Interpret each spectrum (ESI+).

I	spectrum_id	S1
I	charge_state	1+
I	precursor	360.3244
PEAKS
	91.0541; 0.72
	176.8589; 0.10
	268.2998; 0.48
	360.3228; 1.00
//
A weak lead: FA 22:1 amide, C22H43NO, [M+Na]+. This ion alone may not settle the call. Estimated probability 0.52. RT 6.2 min.
Peaks: 91.0541 = C7H7+ | 268.2998 = C18H38N+ | 360.3228 = precursor

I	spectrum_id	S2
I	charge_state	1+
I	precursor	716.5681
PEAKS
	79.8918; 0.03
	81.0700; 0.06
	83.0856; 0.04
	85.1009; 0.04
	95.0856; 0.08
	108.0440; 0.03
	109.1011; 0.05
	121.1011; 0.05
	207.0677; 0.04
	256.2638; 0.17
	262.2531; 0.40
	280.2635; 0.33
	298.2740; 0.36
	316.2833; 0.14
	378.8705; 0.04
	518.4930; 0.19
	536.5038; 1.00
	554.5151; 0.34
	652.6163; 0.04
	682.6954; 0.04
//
A weak lead: HexCer 34:1;O3, C40H77NO9, [M+H]+. Estimated probability 0.52. RT 6.2 min.
Peaks: 81.0700 = C6H9+ | 95.0856 = C7H11+ | 109.1011 = C8H13+ | 121.1011 = C9H13+ | 256.2638 = C16H34NO+ | 262.2531 = C18H32N+ | 280.2635 = C18H34NO+ | 298.2740 = C18H36NO2+ | 518.4930 = C34H64NO2+ | 536.5038 = C34H66NO3+ | 554.5151 = C34H68NO4+

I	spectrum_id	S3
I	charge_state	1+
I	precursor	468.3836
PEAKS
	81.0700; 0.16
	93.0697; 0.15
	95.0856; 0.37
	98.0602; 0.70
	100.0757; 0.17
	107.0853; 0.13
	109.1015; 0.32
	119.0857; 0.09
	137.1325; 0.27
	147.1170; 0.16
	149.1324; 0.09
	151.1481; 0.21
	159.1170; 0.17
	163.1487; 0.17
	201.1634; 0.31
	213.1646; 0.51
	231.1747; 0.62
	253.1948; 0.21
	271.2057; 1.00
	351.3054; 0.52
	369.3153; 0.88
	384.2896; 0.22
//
Best ion formula, uncertain: C31H50NO2+. Estimated probability 0.53. RT 7.0 min.
Peaks: 81.0700 = C6H9+ | 93.0697 = C7H9+ | 95.0856 = C7H11+ | 98.0602 = C5H8NO+ | 100.0757 = C5H10NO+ | 107.0853 = C8H11+ | 109.1015 = C8H13+ | 119.0857 = C9H11+ | 137.1325 = C10H17+ | 147.1170 = C11H15+ | 149.1324 = C11H17+ | 151.1481 = C11H19+ | 159.1170 = C12H15+ | 163.1487 = C12H19+ | 201.1634 = C15H21+ | 213.1646 = C16H21+ | 231.1747 = C16H23O+ | 253.1948 = C19H25+ | 271.2057 = C19H27O+ | 351.3054 = C26H39+ | 369.3153 = C26H41O+ | 384.2896 = C25H38NO2+

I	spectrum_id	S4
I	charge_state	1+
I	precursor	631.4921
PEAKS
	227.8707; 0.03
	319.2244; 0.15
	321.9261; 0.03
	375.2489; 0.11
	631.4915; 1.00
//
Composition C37H68NaO6+; not identified further. This ion alone may not settle the call. RT 7.0 min.

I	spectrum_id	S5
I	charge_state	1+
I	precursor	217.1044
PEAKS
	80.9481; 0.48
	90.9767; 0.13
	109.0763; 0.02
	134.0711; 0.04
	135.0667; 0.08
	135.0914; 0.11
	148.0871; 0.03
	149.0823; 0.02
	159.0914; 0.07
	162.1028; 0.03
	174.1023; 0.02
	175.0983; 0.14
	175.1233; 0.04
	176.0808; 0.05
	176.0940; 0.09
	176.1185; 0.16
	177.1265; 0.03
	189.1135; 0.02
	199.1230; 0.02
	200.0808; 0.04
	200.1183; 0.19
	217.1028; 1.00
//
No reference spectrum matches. Formula: undetermined. Low-mass fragments fit 162.1028 C9H12N3+, 148.0871 C8H10N3+, 135.0914 C8H11N2+, 135.0667 C6H7N4+, 134.0711 C7H8N3+. RT 7.7 min.

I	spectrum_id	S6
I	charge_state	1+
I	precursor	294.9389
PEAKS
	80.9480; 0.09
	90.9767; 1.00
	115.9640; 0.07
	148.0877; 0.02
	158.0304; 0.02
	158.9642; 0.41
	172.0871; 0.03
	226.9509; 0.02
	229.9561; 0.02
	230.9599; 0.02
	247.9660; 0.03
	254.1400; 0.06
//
Likely inorganic or metal-containing ion. Estimated probability 0.80. RT 7.7 min.

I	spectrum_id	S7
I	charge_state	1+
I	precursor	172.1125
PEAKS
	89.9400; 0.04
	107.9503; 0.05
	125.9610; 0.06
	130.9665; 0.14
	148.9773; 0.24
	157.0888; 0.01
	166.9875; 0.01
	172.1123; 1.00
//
Likely inorganic or metal-containing ion. Estimated probability 0.80. RT 8.0 min.

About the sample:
Organism or sample type: Cucumis melo
Mass spectrometer: Q Exactive
Preparation in this study: Root extracts from bacterized melon seeds after 5 days, analysed by LC-MS/MS on a Q Exactive.
Sample metadata: time: 5 days; material: seed root; setting: root position: mitad; treatment: uninoculated control
Data set: Bacterized roots 3
Tags: bacterial interactions
Accession: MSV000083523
